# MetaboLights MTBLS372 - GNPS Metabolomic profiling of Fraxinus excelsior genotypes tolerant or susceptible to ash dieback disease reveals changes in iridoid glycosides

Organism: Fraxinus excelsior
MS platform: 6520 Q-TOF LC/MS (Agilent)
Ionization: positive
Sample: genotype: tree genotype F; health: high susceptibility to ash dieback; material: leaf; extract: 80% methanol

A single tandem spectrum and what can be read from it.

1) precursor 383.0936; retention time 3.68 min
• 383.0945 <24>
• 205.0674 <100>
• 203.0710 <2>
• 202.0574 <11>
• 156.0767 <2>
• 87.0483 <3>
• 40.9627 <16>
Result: Candidate ion formulas, none certain: C18H18ClF2N2O3+ 0.16. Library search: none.
